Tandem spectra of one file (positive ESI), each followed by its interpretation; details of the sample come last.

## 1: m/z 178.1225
55.935:3 58.066:17[C3H8N+] 88.968:2 91.054:9[C7H7+ loss of C4H9NO] 119.049:40[C8H7O+ loss of C3H9N] 120.052:3 125.961:2 128.951:12 135.945:6 146.961:8 149.023:3 153.956:4 158.961:2 178.123:100[precursor]
Interpretation: [M]+ of C11H16NO; a weak lead is trimethyl(phenacyl)azanium, C[N+](C)(C)CC(=O)c1ccccc1 or something close to it. Confidence 0.51. Eluted at 1.3 min.
Chance of each structure for C11H16NO [M]+: trimethyl(phenacyl)azanium, C[N+](C)(C)CC(=O)c1ccccc1 (37%); not listed (63%)

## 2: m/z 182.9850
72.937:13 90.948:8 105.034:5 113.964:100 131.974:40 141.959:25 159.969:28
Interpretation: Reads as inorganic or metal-containing ion. Confidence 0.80. Eluted at 1.3 min.

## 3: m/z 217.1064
83.049:14[C5H7O+] 89.060:17[C4H9O2+] 101.060:16[C5H9O2+] 111.044:63[C6H7O2+] 129.054:16[C6H9O3+ loss of C4H8O2] 129.069:13 155.070:89[C8H11O3+ loss of C2H6O2] 157.026:22 173.081:91[C8H13O4+ loss of C2H4O] 174.084:9 176.933:9 194.943:77 199.096:9[C10H15O4+ loss of H2O] 217.106:100[precursor]
Interpretation: [M+H]+ of C10H16O5; best candidate, uncertain: Lactone G (AA-DEG), O=C1CCCCC(=O)OCCOCCO1. A better scan would help confirm this. Confidence 0.57. Eluted at 1.3 min.
Chance of each structure for C10H16O5 [M+H]+: Lactone G (AA-DEG), O=C1CCCCC(=O)OCCOCCO1 (57%); not listed (43%)

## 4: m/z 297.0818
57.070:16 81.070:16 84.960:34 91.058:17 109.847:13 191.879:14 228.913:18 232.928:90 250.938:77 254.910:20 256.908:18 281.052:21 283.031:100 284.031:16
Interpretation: Fragments with one fitting formula: 81.070 C6H9+, 57.070 C4H9+. Eluted at 1.3 min.

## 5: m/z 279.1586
57.070:19[C4H9+] 84.960:9 149.023:100[C8H5O3+] 150.027:8 167.034:7[C8H7O4+] 213.922:10 228.913:6
Interpretation: Ion C16H23O4+, likely [M+H]+ of C16H22O4; structure open. Likely class: Benzene and substituted derivatives. A better scan would help confirm this. Confidence 0.74. Eluted at 1.3 min.
Chance of each structure for C16H22O4 [M+H]+: Octyl hydrogen phthalate, CCCCCCCCOC(=O)c1ccccc1C(=O)O (7%); Diisobutyl phthalate, CC(C)COC(=O)c1ccccc1C(=O)OCC(C)C (5%); Dibutyl phthalate, CCCCOC(=O)c1ccccc1C(=O)OCCCC (3%); not listed (85%)

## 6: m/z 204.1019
55.935:1 105.935:1 128.951:2 135.945:1 139.982:2 146.961:1 149.024:2 161.096:2[C11H13O+ loss of HNCO] 163.940:3 176.107:19[C11H14NO+ loss of CO] 177.111:2 181.950:2 204.102:100[precursor]
Interpretation: Ion formula probably C12H14NO2+. Confidence 0.67. Eluted at 1.3 min.

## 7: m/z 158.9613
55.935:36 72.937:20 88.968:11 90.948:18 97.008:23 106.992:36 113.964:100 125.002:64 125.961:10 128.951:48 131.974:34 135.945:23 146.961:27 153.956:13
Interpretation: Reads as inorganic or metal-containing ion. Confidence 0.80. Eluted at 1.3 min.

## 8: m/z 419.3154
57.070:47[C4H9+] 71.086:100[C5H11+] 72.089:5 85.101:57[C6H13+] 90.977:11 149.023:91[C8H5O3+]
Interpretation: Ion C26H43O4+, likely [M+H]+ of C26H42O4; structure open. Likely class: Benzene and substituted derivatives. Confidence 0.98. Eluted at 1.3 min.
Chance of each structure for C26H42O4 [M+H]+: Diisononyl phthalate, CC(C)CCCCCCOC(=O)c1ccccc1C(=O)OCCCCCCC(C)C (30%); Bis(3,5,5-trimethylhexyl) phthalate, CC(CCOC(=O)c1ccccc1C(=O)OCCC(C)CC(C)(C)C)CC(C)(C)C (5%); bis(2,4-dimethylheptyl) benzene-1,2-dicarboxylate, CCCC(C)CC(C)COC(=O)c1ccccc1C(=O)OCC(C)CC(C)CCC (3%); not listed (62%)

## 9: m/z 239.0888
59.050:17[C3H7O+] 84.960:7 89.060:37[C4H9O2+] 95.086:8[C7H11+] 105.034:24[C7H5O+] 133.086:21[C6H13O3+] 136.904:15 163.076:20[C10H11O2+ loss of H5NaO3] 194.118:6 195.123:6 216.915:22 220.097:9 222.112:23 239.089:100[precursor]
Interpretation: Ion formula probably C10H16NaO5+. This spectrum alone may not be enough to confirm it. Confidence 0.52. Eluted at 1.4 min.

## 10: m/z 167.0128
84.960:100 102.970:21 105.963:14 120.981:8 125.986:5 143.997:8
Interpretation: Reads as inorganic or metal-containing ion. Confidence 0.80. Eluted at 1.4 min.

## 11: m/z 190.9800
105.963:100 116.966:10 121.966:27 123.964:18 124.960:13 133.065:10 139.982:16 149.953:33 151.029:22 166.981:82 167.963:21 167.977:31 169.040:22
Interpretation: Reads as inorganic or metal-containing ion. Confidence 0.80. Eluted at 1.4 min.

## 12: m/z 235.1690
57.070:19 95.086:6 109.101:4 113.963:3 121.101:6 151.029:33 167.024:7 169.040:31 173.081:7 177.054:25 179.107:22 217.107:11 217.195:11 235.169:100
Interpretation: Ion C15H23O2+, likely [M+H]+ of C15H22O2; structure open. Eluted at 1.4 min.

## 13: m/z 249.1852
84.960:6 133.101:5[C10H13+] 134.032:4 150.068:19 160.125:7 161.096:100[C11H13O+ loss of C5H12O] 162.100:12 176.119:7 192.910:5 203.938:12 208.944:14 226.922:4 226.954:29 249.183:8[precursor]
Interpretation: Ion C16H25O2+, likely [M+H]+ of C16H24O2; structure open. Confidence 0.71. Eluted at 1.4 min.

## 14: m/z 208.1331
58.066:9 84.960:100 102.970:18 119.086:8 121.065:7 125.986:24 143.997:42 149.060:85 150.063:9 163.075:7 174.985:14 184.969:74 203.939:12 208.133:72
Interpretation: Ion formula probably C12H18NO2+. A better scan would help confirm this. Some main peaks are unassigned, so the spectrum may be mixed. Eluted at 1.4 min.

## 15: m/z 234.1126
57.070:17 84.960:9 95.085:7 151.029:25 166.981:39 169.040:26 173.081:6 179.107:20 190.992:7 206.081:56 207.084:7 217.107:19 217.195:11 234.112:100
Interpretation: Ion formula probably C13H16NO3+. Eluted at 1.4 min.

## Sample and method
Instrument: Q Exactive
Study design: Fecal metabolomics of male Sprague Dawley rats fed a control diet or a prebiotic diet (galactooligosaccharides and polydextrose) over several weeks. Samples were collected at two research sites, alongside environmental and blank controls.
Sample metadata: material: sulfa drug standard mix (sulfamethazine, sulfamethizole, sulfachloropyridazine, amitriptyline, coumarin 314); run type: standard
Study: ONR RatStudy
